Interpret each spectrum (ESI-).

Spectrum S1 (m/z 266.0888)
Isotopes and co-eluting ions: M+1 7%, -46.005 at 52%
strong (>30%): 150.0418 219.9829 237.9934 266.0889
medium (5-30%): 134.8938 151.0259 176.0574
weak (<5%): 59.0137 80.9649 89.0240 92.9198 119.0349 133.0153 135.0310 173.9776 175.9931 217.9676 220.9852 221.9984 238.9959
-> Composition C10H12N5O4-; not identified further. Retention 1.2 min. CE 30.

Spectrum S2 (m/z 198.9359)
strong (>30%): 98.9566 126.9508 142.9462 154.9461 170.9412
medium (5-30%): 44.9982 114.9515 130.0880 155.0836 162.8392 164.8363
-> Likely inorganic or metal-containing ion. Retention 1.2 min. CE 30.

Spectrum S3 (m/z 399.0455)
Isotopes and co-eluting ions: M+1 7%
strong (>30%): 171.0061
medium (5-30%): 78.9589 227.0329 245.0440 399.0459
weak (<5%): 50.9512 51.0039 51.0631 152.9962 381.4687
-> [M-H]- of C9H22O13P2; best candidate, uncertain: bis(glycerophospho)glycerol, O=P(O)(OCC(O)CO)OCC(O)COP(=O)(O)OCC(O)CO. Retention 1.2 min. CE 30.
Chance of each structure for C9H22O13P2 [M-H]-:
64% bis(glycerophospho)glycerol, O=P(O)(OCC(O)CO)OCC(O)COP(=O)(O)OCC(O)CO
3% O=P(O)(OCC(O)CO)OP(=O)(OCC(O)CO)OCC(O)CO
33% other
Peak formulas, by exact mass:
399.0459: precursor
227.0329: C6H12O7P-
171.0061: C3H8O6P-
152.9962: C3H6O5P-
78.9589: O3P-

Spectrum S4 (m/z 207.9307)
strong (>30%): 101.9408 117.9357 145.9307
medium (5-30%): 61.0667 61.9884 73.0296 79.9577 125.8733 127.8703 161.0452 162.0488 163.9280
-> Likely inorganic or metal-containing ion. Retention 1.2 min. CE 30.

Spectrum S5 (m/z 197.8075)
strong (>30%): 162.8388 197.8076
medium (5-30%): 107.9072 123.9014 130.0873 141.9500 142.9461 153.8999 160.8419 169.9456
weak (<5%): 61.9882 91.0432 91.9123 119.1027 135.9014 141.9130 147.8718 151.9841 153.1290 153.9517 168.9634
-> Likely inorganic or metal-containing ion. A better scan would help confirm this. Retention 1.2 min. CE 30.

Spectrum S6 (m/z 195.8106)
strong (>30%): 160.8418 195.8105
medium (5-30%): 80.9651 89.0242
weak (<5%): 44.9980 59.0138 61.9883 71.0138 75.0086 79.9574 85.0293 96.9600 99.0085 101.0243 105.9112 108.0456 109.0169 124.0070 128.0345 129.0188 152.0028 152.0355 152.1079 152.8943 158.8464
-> Likely inorganic or metal-containing ion. A better scan would help confirm this. Retention 1.2 min. CE 30.

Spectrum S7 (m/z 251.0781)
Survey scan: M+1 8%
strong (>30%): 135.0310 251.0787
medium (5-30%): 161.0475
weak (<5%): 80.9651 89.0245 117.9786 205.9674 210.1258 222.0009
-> [M-H]- of C10H12N4O4; best candidate, uncertain: Deoxyinosine, O=c1[nH]cnc2c1ncn2C1CC(O)C(CO)O1. Class: Purine nucleosides. Retention 1.2 min. CE 30.
Chance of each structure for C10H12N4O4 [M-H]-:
61% Deoxyinosine, O=c1[nH]cnc2c1ncn2C1CC(O)C(CO)O1
3% 1-[4-hydroxy-5-(hydroxymethyl)oxolan-2-yl]-7H-purin-6-one, O=c1c2[nH]cnc2ncn1C1CC(O)C(CO)O1
36% other
Peak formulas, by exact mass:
251.0787: precursor
135.0310: C5H3N4O-

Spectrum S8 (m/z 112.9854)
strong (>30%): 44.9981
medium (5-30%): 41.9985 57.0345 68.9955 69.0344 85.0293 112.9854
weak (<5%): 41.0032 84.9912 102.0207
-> C2F3O2-; most likely C2HF3O2 as [M-H]-. No structure assigned. Some main peaks are unassigned, so the spectrum may be mixed. Retention 1.2 min. CE 30.

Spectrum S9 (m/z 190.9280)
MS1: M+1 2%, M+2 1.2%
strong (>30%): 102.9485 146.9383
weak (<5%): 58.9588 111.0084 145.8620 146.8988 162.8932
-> Likely inorganic or metal-containing ion. Retention 1.2 min. CE 30.

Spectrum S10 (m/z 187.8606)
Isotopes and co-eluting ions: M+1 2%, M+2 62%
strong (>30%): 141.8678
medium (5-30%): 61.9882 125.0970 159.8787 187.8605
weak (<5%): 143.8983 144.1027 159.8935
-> Likely inorganic or metal-containing ion. Retention 1.2 min. CE 30.

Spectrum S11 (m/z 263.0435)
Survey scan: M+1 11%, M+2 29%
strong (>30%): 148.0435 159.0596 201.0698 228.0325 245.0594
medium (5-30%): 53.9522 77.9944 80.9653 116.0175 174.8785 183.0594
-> Composition C9H12ClN2O5-; not identified further. A better scan would help confirm this. Some main peaks are unassigned, so the spectrum may be mixed. Retention 1.3 min. CE 30.

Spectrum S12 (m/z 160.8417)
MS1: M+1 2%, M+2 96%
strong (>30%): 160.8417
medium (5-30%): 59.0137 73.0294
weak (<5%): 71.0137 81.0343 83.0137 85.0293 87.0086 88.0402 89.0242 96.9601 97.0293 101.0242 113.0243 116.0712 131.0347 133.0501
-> No formula scored well. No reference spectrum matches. Retention 1.3 min. CE 30.

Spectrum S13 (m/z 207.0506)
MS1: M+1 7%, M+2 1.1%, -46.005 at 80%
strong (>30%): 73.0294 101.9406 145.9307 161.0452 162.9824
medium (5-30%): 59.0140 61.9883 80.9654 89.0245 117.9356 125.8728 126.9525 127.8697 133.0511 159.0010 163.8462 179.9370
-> Composition C7H11O7-; not identified further. A better scan would help confirm this. Retention 1.3 min. CE 30.

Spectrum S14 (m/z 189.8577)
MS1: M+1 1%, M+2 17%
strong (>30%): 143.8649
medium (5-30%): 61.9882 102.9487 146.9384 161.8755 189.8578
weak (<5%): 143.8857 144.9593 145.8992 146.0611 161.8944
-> Likely inorganic or metal-containing ion. A better scan would help confirm this. Retention 1.3 min. CE 30.

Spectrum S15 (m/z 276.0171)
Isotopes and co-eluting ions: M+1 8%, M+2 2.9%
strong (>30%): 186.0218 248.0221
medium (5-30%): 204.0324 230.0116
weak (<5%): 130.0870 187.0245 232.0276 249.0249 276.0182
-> Ion formula probably C9H10NO7S-. Retention 1.3 min. CE 30.
Peak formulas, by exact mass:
276.0182: precursor
248.0221: C8H10NO6S-
230.0116: C8H8NO5S-
204.0324: C7H10NO4S-
186.0218: C7H8NO3S-

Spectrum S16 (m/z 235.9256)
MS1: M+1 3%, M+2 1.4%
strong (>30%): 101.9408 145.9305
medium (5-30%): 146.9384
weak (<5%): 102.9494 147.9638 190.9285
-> Likely inorganic or metal-containing ion. Retention 1.3 min. CE 30.

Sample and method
Species: Mus musculus
Instrument: Thermo Orbitrap Exploris 120
Study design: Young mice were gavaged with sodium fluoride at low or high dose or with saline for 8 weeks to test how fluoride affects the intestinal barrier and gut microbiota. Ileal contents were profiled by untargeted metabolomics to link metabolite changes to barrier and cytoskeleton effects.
Dose: 12 mg/kg
Extract: 80% methanol-water
Treatment: sodium fluoride (gavage)
Strain: C57BL/6J
Material: ileal contents
Time: 8 weeks
Data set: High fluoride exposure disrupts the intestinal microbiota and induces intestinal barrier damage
